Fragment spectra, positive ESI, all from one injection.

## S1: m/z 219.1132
84.0445 = 86 "C4H6NO+ (loss of C8H9NO)"; 86.0601 = 142 "C4H8NO+ (loss of C8H7NO)"; 86.0964 = 192; 104.0343 = 124; 116.0343 = 121; 139.0728 = 164; 143.0703 = 160; 151.0728 = 188; 159.0917 = 601 "C10H11N2+ (loss of C2H4O2)"; 160.0757 = 1000 "C10H10NO+ (loss of C2H5NO)"; 172.0968 = 543; 173.1000 = 126; 177.1025 = 373 "C10H13N2O+ (loss of C2H2O)"; 185.0810 = 90; 191.0705 = 75; 201.0545 = 71; 201.1029 = 267 "C12H13N2O+ (loss of H2O)"; 219.1125 = 208 "C12H15N2O2+ (precursor)"
Interpretation: C12H15N2O2+; most likely C12H14N2O2 as [M+H]+. No structure assigned. Estimated probability 0.74. RT 133 s.
Chance of each structure for C12H14N2O2 [M+H]+: 15% N-Acetylserotonin, CC(=O)NCCc1c[nH]c2ccc(O)cc12; 85% none of these

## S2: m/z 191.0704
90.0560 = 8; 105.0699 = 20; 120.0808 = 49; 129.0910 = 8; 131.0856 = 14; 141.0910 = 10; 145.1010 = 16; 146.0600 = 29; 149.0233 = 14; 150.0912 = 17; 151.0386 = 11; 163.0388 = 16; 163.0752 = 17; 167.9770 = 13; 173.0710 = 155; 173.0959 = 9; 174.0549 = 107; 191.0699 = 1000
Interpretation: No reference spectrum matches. No formula scored well. Losses from the precursor: CO to 163.0752, C2H4 to 163.0388, C3H2O3 to 105.0699. By mass alone: 151.0386 C8H7O3+, 141.0910 C8H13O2+, 131.0856 C10H11+, 129.0910 C7H13O2+, 105.0699 C8H9+. RT 135 s.

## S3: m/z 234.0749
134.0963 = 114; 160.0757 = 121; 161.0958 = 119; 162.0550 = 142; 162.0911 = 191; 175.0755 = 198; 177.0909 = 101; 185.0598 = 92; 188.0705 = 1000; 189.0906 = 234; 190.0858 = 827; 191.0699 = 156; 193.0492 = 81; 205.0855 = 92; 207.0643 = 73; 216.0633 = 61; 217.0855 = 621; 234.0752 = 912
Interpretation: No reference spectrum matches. No formula scored well. Losses from the precursor: HNCO to 191.0699, CO2 to 190.0858, CH2O2 to 188.0705, C2H2O3 to 160.0757. By mass alone: 134.0963 C9H12N+. RT 120 s.

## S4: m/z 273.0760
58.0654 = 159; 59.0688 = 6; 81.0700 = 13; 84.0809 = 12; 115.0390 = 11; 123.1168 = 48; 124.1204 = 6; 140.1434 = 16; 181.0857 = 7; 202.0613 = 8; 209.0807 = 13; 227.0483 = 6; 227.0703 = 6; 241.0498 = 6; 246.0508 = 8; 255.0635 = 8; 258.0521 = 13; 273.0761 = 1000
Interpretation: Tentative composition C15H13O5+. RT 149 s.

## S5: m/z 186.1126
57.0702 = 1000 "C4H9+ (loss of C5H7NO3)"; 67.0544 = 77 "C5H7+ (loss of C4H9NO3)"; 81.0699 = 221 "C6H9+ (loss of C3H7NO3)"; 85.0284 = 482 "C4H5O2+ (loss of C5H11NO)"; 85.0648 = 117 "C5H9O+ (loss of C4H7NO2)"; 93.0699 = 152 "C7H9+ (loss of C2H7NO3)"; 95.0856 = 94 "C7H11+ (loss of C2H5NO3)"; 102.0550 = 827 "C4H8NO2+ (loss of C5H8O)"; 102.0914 = 858 "C5H12NO+ (loss of C4H4O2)"; 121.0648 = 97 "C8H9O+ (loss of CH7NO2)"; 121.1012 = 152; 123.0805 = 166 "C8H11O+ (loss of CH5NO2)"; 123.1169 = 84; 139.0754 = 275 "C8H11O2+ (loss of CH5NO)"; 140.0789 = 120; 167.0702 = 121; 167.1068 = 103; 168.0749 = 89
Interpretation: C9H16NO3+; most likely C9H15NO3 as [M+H]+. No structure assigned. Estimated probability 0.82. RT 121 s.
Chance of each structure for C9H15NO3 [M+H]+: 7% CC(=O)CC(=O)NC(=O)CC(C)C (in silico); 6% 2-methyl-N-(3-oxobutanoyl)butanamide, CCC(C)C(=O)NC(=O)CC(C)=O; 4% N-(3-oxobutanoyl)pentanamide, CCCCC(=O)NC(=O)CC(C)=O; 83% none of these

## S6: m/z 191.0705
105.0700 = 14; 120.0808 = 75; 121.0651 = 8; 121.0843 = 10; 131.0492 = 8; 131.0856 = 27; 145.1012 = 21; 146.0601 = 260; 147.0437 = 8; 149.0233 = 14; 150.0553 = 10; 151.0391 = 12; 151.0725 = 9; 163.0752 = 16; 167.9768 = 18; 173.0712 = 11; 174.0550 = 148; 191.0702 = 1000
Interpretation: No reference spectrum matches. No formula scored well. By mass alone: 131.0856 C10H11+, 105.0700 C8H9+. RT 150 s.

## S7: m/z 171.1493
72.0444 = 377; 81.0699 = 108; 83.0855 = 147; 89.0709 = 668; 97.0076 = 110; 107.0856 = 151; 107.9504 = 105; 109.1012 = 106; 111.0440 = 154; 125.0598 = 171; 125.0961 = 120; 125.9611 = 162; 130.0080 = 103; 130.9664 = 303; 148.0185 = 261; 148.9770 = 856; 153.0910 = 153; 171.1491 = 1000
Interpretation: Ion formula C9H19N2O+; adduct and structure open. A better scan would help confirm this. RT 118 s.

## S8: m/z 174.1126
67.0544 = 31; 69.0700 = 32; 86.0964 = 1000 "C5H12N+ (loss of C3H4O3)"; 87.0997 = 35; 109.1012 = 38; 128.1070 = 581 "C7H14NO+ (loss of CH2O2)"; 129.1105 = 28; 132.1019 = 217 "C6H14NO2+ (loss of C2H2O)"
Interpretation: Tentatively N-acetyl-l-leucine, CC(=O)NC(CC(C)C)C(=O)O or a related isomer (C8H15NO3, [M+H]+). Estimated probability 0.64. RT 132 s.
Chance of each structure for C8H15NO3 [M+H]+: 64% N-acetyl-l-leucine, CC(=O)NC(CC(C)C)C(=O)O; 6% N-Acetyl-allo-isoleucine, CCC(C)C(NC(C)=O)C(=O)O; 6% N-acetyl-d-norleucine, CCCCC(NC(C)=O)C(=O)O; 24% none of these

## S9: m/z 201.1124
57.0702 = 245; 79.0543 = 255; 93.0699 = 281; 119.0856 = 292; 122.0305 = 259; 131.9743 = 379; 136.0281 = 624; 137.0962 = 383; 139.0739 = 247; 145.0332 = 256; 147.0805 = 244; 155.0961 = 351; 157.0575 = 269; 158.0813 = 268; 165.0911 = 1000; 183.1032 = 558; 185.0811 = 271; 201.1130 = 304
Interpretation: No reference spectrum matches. No formula scored well. Losses from the precursor: 2 H2O to 165.0911, 3 H2O to 147.0805, CH2O2 + H2O to 137.0962. By mass alone: 158.0813 C7H12NO3+, 137.0962 C9H13O+, 93.0699 C7H9+, 79.0543 C6H7+, 57.0702 C4H9+. RT 122 s.

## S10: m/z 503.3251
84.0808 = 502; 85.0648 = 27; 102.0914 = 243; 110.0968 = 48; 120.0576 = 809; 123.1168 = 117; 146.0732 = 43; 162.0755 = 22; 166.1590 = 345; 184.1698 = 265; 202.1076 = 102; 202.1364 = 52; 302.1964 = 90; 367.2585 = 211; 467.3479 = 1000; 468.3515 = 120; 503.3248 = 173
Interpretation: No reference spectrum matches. No formula scored well. Losses from the precursor: HCl to 467.3479. By mass alone: 166.1590 C11H20N+, 123.1168 C9H15+, 102.0914 C5H12NO+, 84.0808 C5H10N+. Commonly read as 84.0808 (lysine or pipecolate immonium), though other structures fit. RT 153 s.

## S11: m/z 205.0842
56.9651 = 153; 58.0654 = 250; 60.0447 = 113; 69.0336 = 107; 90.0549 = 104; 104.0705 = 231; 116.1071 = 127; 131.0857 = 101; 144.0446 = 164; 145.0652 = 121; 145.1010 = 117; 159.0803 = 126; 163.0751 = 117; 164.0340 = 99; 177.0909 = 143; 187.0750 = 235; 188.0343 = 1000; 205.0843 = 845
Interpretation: Tentative composition C10H14NaO3+. This ion alone may not settle the call. RT 118 s.

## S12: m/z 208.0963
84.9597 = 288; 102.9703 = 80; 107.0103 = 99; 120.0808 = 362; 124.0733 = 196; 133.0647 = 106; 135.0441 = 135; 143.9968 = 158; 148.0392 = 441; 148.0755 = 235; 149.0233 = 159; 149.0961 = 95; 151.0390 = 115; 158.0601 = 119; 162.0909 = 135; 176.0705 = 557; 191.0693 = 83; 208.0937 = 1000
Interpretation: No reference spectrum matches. Tentative formulas, best first: C11H14NO3+ (score 0.51, explains 68%). Top candidate: [M+H]+ of C11H13NO3. Assuming C11H14NO3+: fragments: 191.0693 C11H11O3+, 176.0705 C10H10NO2+, 162.0909 C10H12NO+, 158.0601 C10H8NO+, 151.0390 C8H7O3+, 149.0961 C10H13O+, 149.0233 C8H5O3+, 148.0755 C9H10NO+, 148.0392 C8H6NO2+, 135.0441 C8H7O2+, 133.0647 C9H9O+, 120.0808 C8H10N+. Losses from the precursor: CH4O to 176.0705, CH2O2 to 162.0909, C3H9N to 149.0233, C2H4O2 to 148.0755. RT 127 s.

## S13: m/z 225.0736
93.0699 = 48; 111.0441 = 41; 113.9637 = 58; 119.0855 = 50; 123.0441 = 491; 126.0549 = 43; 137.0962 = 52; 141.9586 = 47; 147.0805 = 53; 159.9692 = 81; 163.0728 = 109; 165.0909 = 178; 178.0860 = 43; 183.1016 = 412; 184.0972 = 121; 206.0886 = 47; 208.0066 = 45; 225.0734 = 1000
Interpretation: Tentative composition C9H14NaO5+. A better scan would help confirm this. RT 131 s.

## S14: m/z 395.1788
113.0209 = 333 "C3H6NaO3+"; 151.0730 = 51 "C7H12NaO2+"; 197.0802 = 27 "C10H13O4+ (loss of C7H15N2NaO3)"; 198.1123 = 46 "C10H16NO3+ (loss of C7H12NNaO4)"; 216.0867 = 53 "C9H14NO5+ (loss of C8H14NNaO2)"; 217.0374 = 23; 243.1465 = 26 "C13H20N2NaO+ (loss of C4H8O6)"; 246.1333 = 83 "C11H20NO5+ (loss of C6H8NNaO2)"; 251.1355 = 23; 268.1150 = 23 "C11H19NNaO5+ (loss of C6H9NO2)"; 275.1367 = 132 "C13H20N2NaO3+ (loss of C4H8O4)"; 276.1085 = 15; 287.1364 = 405 "C14H20N2NaO3+ (loss of C3H8O4)"; 288.1402 = 36; 305.1460 = 46; 317.1478 = 49 "C15H22N2NaO4+ (loss of C2H6O3)"; 377.1681 = 28 "C17H26N2NaO6+ (loss of H2O)"; 395.1785 = 1000 "C17H28N2NaO7+ (precursor)"
Interpretation: Tentative composition C17H28N2NaO7+. Estimated probability 0.68. RT 122 s.

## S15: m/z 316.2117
62.0603 = 57 "C2H8NO+"; 81.0699 = 61 "C6H9+"; 84.0809 = 31; 102.0914 = 1000 "C5H12NO+"; 103.0947 = 31; 115.0390 = 40 "C5H7O3+"; 116.1070 = 92 "C6H14NO+"; 123.1168 = 273 "C9H15+ (loss of C7H15NO5)"; 128.1070 = 40; 184.1697 = 22; 216.1232 = 50 "C10H18NO4+ (loss of C6H12O)"; 316.2117 = 751 "C16H30NO5+ (precursor)"
Interpretation: Tentatively COC(=O)CCC(=O)OCCN1C(C)(C)CC(O)CC1(C)C or a related isomer (C16H29NO5, [M+H]+). Likely class: Fatty Acyls. Estimated probability 0.52. RT 144 s.
Chance of each structure for C16H29NO5 [M+H]+: 21% COC(=O)CCC(=O)OCCN1C(C)(C)CC(O)CC1(C)C; 6% C=C(CC(=O)OC)OOCCN1C(C)(C)CC(O)CC1(C)C; 5% COC(=O)CCC(=O)OCCN1C(C)(C)CCC(O)C1(C)C; 3% COC(=O)CCC(=O)OC1CC(C)(C)N(CCO)C(C)(C)C1 (in silico); 65% none of these

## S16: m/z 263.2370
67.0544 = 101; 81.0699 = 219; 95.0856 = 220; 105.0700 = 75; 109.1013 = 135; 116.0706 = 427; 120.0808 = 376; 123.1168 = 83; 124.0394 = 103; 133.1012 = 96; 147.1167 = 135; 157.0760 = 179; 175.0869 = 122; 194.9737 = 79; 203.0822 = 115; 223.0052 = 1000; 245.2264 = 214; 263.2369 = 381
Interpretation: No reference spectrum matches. No formula scored well. Losses from the precursor: H2O to 245.2264. By mass alone: 147.1167 C11H15+, 133.1012 C10H13+, 123.1168 C9H15+, 109.1013 C8H13+, 105.0700 C8H9+, 95.0856 C7H11+, 81.0699 C6H9+, 67.0544 C5H7+. RT 127 s.

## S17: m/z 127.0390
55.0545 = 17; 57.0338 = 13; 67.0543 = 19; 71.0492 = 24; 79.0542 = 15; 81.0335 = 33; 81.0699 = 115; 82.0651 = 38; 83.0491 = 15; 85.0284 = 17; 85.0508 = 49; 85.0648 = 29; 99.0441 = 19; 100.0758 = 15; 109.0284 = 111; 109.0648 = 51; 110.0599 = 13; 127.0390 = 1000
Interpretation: Ion formula C6H7O3+; adduct and structure open. RT 120 s.

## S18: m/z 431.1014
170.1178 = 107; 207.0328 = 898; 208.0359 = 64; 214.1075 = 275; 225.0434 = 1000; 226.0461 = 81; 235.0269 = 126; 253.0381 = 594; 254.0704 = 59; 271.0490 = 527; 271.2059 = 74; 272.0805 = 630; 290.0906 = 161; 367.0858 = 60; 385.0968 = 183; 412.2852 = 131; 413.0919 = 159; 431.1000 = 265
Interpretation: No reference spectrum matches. No formula scored well. Losses from the precursor: H2O to 413.0919, CH2O2 to 385.0968. By mass alone: 170.1178 C9H16NO2+. RT 122 s.

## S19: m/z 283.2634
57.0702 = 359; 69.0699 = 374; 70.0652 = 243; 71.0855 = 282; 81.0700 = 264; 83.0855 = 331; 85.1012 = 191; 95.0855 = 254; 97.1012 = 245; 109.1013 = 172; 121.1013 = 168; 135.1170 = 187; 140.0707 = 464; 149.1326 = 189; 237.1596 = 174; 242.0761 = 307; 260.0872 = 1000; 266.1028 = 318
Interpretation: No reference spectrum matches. No formula scored well. By mass alone: 109.1013 C8H13+, 97.1012 C7H13+, 95.0855 C7H11+, 85.1012 C6H13+, 83.0855 C6H11+, 81.0700 C6H9+, 71.0855 C5H11+, 70.0652 C4H8N+, 69.0699 C5H9+, 57.0702 C4H9+. Commonly read as 70.0652 (proline immonium), though other structures fit. RT 154 s.

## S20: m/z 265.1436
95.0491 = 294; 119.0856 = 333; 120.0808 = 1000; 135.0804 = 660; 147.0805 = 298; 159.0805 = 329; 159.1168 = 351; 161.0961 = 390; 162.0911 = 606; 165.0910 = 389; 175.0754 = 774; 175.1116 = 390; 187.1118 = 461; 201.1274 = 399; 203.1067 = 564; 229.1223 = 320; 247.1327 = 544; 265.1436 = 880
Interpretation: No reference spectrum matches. No formula scored well. Losses from the precursor: H2O to 247.1327, 2 H2O to 229.1223, CH2O2 + H2O to 201.1274, C6H10O4 to 119.0856. By mass alone: 159.1168 C12H15+, 135.0804 C9H11O+, 120.0808 C8H10N+, 119.0856 C9H11+, 95.0491 C6H7O+. Commonly read as 120.0808 (phenylalanine immonium), though other structures fit. RT 152 s.

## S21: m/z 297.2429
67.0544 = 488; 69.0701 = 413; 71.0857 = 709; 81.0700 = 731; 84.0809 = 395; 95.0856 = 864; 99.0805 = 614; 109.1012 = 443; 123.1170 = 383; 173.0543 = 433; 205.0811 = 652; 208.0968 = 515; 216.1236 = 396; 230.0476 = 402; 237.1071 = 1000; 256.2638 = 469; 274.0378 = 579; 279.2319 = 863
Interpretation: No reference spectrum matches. No formula scored well. Losses from the precursor: H2O to 279.2319. By mass alone: 123.1170 C9H15+, 109.1012 C8H13+, 99.0805 C6H11O+, 95.0856 C7H11+, 84.0809 C5H10N+, 81.0700 C6H9+, 71.0857 C5H11+, 69.0701 C5H9+, 67.0544 C5H7+. Commonly read as 84.0809 (lysine or pipecolate immonium), though other structures fit. RT 150 s.

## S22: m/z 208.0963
60.0453 = 691 "C2H6NO+ (loss of C9H8O2)"; 84.9597 = 761; 102.9702 = 187; 106.0651 = 325 "C7H8N+ (loss of C4H6O3)"; 107.0491 = 1000 "C7H7O+ (loss of C4H7NO2)"; 120.0808 = 388 "C8H10N+ (loss of C3H4O3)"; 124.0733 = 223; 131.0491 = 452 "C9H7O+ (loss of C2H7NO2)"; 135.0440 = 151 "C8H7O2+ (loss of C3H7NO)"; 143.9968 = 388; 148.0755 = 578 "C9H10NO+ (loss of C2H4O2)"; 149.0233 = 148 "C8H5O3+ (loss of C3H9N)"; 149.0598 = 245 "C9H9O2+ (loss of C2H5NO)"; 151.0391 = 152 "C8H7O3+ (loss of C3H7N)"; 160.0756 = 300 "C10H10NO+ (loss of CH4O2)"; 166.0858 = 146 "C9H12NO2+ (loss of C2H2O)"; 167.0701 = 148 "C9H11O3+ (loss of C2H3N)"; 208.0928 = 355
Interpretation: Tentatively 3-acetamido-3-phenylpropanoic acid, CC(=O)NC(CC(=O)O)c1ccccc1 (C11H13NO3, [M+H]+). Estimated probability 0.56. RT 144 s.
Chance of each structure for C11H13NO3 [M+H]+: 56% 3-acetamido-3-phenylpropanoic acid, CC(=O)NC(CC(=O)O)c1ccccc1; 44% none of these

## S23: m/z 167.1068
79.0542 = 72 "C6H7+ (loss of C4H8O2)"; 81.0699 = 57 "C6H9+ (loss of C4H6O2)"; 84.9597 = 399; 93.0699 = 107 "C7H9+ (loss of C3H6O2)"; 97.0648 = 49 "C6H9O+ (loss of C4H6O)"; 102.9703 = 109; 107.0855 = 83 "C8H11+ (loss of C2H4O2)"; 120.9808 = 54; 121.0648 = 88 "C8H9O+ (loss of C2H6O)"; 121.1012 = 96 "C9H13+ (loss of CH2O2)"; 125.0598 = 51 "C7H9O2+ (loss of C3H6)"; 139.0745 = 44 "C8H11O2+ (loss of C2H4)"; 139.1117 = 49 "C9H15O+ (loss of CO)"; 143.9969 = 41; 149.0597 = 47; 149.0961 = 52 "C10H13O+ (loss of H2O)"; 150.0548 = 70; 167.1066 = 1000 "C10H15O2+ (precursor)"
Interpretation: C10H15O2+; most likely C10H14O2 as [M+H]+. No structure assigned. Estimated probability 0.74. RT 125 s.
Chance of each structure for C10H14O2 [M+H]+: 20% Perillic acid, C=C(C)C1CC=C(C(=O)O)CC1; 6% myrtenic acid, CC1(C)C2CC=C(C(=O)O)C1C2; 74% none of these

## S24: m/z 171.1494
69.0700 = 177 "C5H9+ (loss of C4H10N2O)"; 72.0444 = 345 "C3H6NO+ (loss of C6H13N)"; 81.0699 = 126 "C6H9+ (loss of C3H10N2O)"; 83.0855 = 175 "C6H11+ (loss of C3H8N2O)"; 85.0284 = 302; 85.0648 = 131 "C5H9O+ (loss of C4H10N2)"; 86.0964 = 174 "C5H12N+ (loss of C4H7NO)"; 89.0709 = 625 "C3H9N2O+ (loss of C6H10)"; 107.0855 = 230 "C8H11+ (loss of CH8N2O)"; 111.0441 = 157; 111.0805 = 122 "C7H11O+ (loss of C2H8N2)"; 125.0597 = 160; 125.0961 = 225 "C8H13O+ (loss of CH6N2)"; 130.9664 = 142; 139.0728 = 138; 148.9770 = 385; 153.0910 = 308; 171.1491 = 1000 "C9H19N2O+ (precursor)"
Interpretation: Tentative composition C9H19N2O+. Estimated probability 0.59. RT 130 s.

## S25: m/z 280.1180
67.0544 = 638 "C5H7+"; 69.0700 = 320 "C5H9+"; 81.0699 = 1000 "C6H9+ (loss of C8H9NO5)"; 95.0855 = 997 "C7H11+ (loss of C7H7NO5)"; 97.1012 = 293 "C7H13+ (loss of C7H5NO5)"; 105.0699 = 451 "C8H9+ (loss of C6H9NO5)"; 109.1012 = 563 "C8H13+ (loss of C6H5NO5)"; 123.1169 = 350 "C9H15+ (loss of C5H3NO5)"; 133.0648 = 680 "C9H9O+ (loss of C5H9NO4)"; 149.0233 = 406 "C8H5O3+ (loss of C6H13NO2)"; 151.0753 = 365 "C9H11O2+ (loss of C5H7NO3)"; 161.0597 = 881 "C10H9O2+ (loss of C4H9NO3)"; 176.0705 = 464 "C10H10NO2+ (loss of C4H8O3)"; 179.0702 = 781 "C10H11O3+ (loss of C4H7NO2)"; 187.0755 = 317 "C12H11O2+ (loss of C2H7NO3)"; 207.0330 = 291; 208.0968 = 540 "C11H14NO3+ (loss of C3H4O2)"; 225.0434 = 282
Interpretation: Tentative composition C14H18NO5+. Estimated probability 0.64. RT 139 s.
Chance of each structure for C14H17NO5 [M+H]+: 21% C=C1C(O)C2(C(=O)N1OC)C(=CCC)C=CC(=O)C2O; 79% none of these

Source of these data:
Sample origin: Alternaria
Mass spectrometer: Q Exactive
Sample: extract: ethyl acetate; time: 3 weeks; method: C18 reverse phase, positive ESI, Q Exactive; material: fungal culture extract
Data set: Chemical and Genetic Fungal Diversity
